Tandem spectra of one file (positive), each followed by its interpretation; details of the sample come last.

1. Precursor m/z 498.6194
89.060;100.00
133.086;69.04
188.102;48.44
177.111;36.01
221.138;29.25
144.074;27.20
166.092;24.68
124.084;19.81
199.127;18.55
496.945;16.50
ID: Fragments with one fitting formula: 133.086 C6H13O3+, 89.060 C4H9O2+. Elutes at 226 s.

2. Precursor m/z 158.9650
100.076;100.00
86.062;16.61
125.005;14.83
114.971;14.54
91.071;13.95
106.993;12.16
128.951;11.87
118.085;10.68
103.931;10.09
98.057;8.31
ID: Reads as inorganic or metal-containing ion. This scan alone may not settle the call. Elutes at 49 s.

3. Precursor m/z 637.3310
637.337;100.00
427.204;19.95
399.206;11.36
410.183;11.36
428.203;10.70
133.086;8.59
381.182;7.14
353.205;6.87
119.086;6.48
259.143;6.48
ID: Fragments with one fitting formula: 133.086 C6H13O3+, 119.086 C9H11+. Elutes at 256 s.

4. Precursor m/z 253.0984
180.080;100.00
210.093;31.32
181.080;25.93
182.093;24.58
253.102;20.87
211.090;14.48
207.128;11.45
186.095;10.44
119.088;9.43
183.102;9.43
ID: Precursor loses HNCO to 210.093. Elutes at 177 s.

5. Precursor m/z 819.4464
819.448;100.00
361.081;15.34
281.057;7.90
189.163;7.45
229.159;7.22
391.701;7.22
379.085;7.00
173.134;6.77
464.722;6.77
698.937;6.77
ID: C42H68NaO14+; most likely C42H68O14 as [M+Na]+. No structure assigned. This scan alone may not settle the call. Elutes at 290 s.
Structure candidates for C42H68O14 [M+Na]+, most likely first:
- Soyasaponin III, CC1(C)CC(O)C2(C)CCC3(C)C(=CCC4C5(C)CCC(OC6OC(C(=O)O)C(O)C(O)C6OC6OC(CO)C(O)C(O)C6O)C(C)(CO)C5CCC43C)C2C1 (30%)
- CC1(C)CCC2(CO)C(O)CC3(C)C(=CCC4C5(C)CCC(OC6OC(C(=O)O)C(O)C(OC7OC(CO)C(O)C(O)C7O)C6O)C(C)(C)C5CCC43C)C2C1 (4%)
- something else (66%)

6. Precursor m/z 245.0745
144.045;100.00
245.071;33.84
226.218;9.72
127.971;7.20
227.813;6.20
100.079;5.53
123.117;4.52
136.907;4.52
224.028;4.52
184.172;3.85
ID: Ranked ion formulas (unconfirmed): C13H13N2OS+ (33% of fragment height). Elutes at 268 s.

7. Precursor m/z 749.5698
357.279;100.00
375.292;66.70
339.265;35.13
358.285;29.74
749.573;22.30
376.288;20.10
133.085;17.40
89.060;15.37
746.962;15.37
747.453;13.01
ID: Tentative composition C48H77O6+. Elutes at 382 s.

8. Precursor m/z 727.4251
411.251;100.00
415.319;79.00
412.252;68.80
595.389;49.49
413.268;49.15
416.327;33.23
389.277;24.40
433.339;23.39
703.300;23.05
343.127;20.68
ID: Tentative composition C38H63O13+. This scan alone may not settle the call. Elutes at 310 s.

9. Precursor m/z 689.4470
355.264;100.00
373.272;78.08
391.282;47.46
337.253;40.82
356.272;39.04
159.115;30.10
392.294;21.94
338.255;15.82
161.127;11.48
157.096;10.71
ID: No annotation. Elutes at 296 s.

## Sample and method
Organism: Homo sapiens
Mass spectrometer: maXis impact HD
Run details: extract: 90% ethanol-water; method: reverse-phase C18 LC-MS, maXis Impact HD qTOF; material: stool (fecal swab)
Study: American Gut Phase 1 - Metabolomics
